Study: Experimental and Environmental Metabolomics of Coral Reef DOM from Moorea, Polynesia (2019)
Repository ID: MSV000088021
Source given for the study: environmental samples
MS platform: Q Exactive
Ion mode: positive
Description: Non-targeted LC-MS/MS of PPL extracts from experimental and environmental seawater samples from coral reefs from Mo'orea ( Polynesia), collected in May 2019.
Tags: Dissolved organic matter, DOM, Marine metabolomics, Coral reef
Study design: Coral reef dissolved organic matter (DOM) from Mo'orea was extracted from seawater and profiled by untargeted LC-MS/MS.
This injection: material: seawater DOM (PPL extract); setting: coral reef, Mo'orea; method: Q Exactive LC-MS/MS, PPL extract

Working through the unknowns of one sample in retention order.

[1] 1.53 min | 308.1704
strong (>30%): 83.049 [C5H7O+] 111.044 [C6H7O2+] 128.071 [C6H10NO2+] 129.055 [C6H9O3+] 276.145 [C12H22NO6+ (CH4O lost)] 291.134
medium (5-30%): 110.060 [C6H8NO+] 146.081 [C6H12NO3+] 148.097 [C6H14NO3+] 258.135
ID: Ion formula probably C13H26NO7+. Another ion of the same compound would help confirm this.

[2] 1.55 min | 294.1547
strong (>30%): 83.049 [C5H7O+] 111.044 [C6H7O2+] 244.118 [C11H18NO5+ (CH6O2 lost)] 262.129 [C11H20NO6+ (CH4O lost)] 276.124
medium (5-30%): 85.029 [C4H5O2+] 97.028 [C5H5O2+] 160.097 [C7H14NO3+] 168.065 226.107 [C11H16NO4+ (CH8O3 lost)]
ID: Ion C12H24NO7+, likely [M+H]+ of C12H23NO7; structure open.

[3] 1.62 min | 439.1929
strong (>30%): 439.193 [C17H31N2O11+ (precursor)]
medium (5-30%): 86.060 [C4H8NO+] 97.029 [C5H5O2+] 100.076 [C5H10NO+] 104.071 [C4H10NO2+] 126.055 [C6H8NO2+] 138.055 [C7H8NO2+] 275.124 [C11H19N2O6+] 293.135 [C11H21N2O7+] 407.166 [C16H27N2O10+ (CH4O lost)]
ID: Ion formula probably C17H31N2O11+.

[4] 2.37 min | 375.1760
strong (>30%): 110.060 [C6H8NO+] 127.039 [C6H7O3+] 128.071 [C6H10NO2+] 146.081 [C6H12NO3+] 325.140 [C15H21N2O6+ (CH6O2 lost)]
medium (5-30%): 83.049 [C5H7O+] 99.044 [C5H7O2+] 170.081 [C8H12NO3+] 178.108 [C7H16NO4+] 198.076 [C9H12NO4+]
ID: Ion C16H27N2O8+, likely [M+H]+ of C16H26N2O8; structure open.

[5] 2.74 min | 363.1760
strong (>30%): 116.071 [C5H10NO2+] 130.159 [C8H20N+] 135.044 [C8H7O2+] 194.081 [C10H12NO3+] 195.065 [C10H11O4+] 210.076 236.092 [C12H14NO4+] 254.103 [C12H16NO5+] 331.153 345.146
ID: Ion C15H27N2O8+, likely [M+H]+ of C15H26N2O8; structure open.

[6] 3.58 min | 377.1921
strong (>30%): 134.060 [C8H8NO+] 176.071 [C10H10NO2+] 194.081 [C10H12NO3+] 236.092 295.129 [C14H19N2O5+ (C2H10O3 lost)]
medium (5-30%): 208.097 235.109 327.157 345.172 359.160
ID: Ion C16H29N2O8+, likely [M+H]+ of C16H28N2O8; structure open.

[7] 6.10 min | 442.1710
strong (>30%): 301.144 [C18H21O4+] 329.139 [C19H21O5+] 347.112 [C18H19O7+ (C2H9NO3 lost)] 347.149 [C19H23O6+ (CH5NO4 lost)] 361.165 375.145 389.159 393.156 407.171 425.189
ID: Ion C20H28NO10+, likely [M+NH4]+ of C20H24O10; structure open.

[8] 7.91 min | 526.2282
strong (>30%): 192.139 [C12H18NO+]
medium (5-30%): 95.049 [C6H7O+] 119.049 [C8H7O+] 167.070 [C9H11O3+] 371.147 381.172 399.140 431.165 477.170 491.242
ID: Ion formula probably C25H36NO11+.

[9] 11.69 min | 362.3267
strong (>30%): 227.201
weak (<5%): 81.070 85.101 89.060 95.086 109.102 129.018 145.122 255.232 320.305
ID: Ion C20H44NO4+, likely [M+NH4]+ of C20H40O4; structure open. Some main peaks are unassigned, so the spectrum may be mixed.
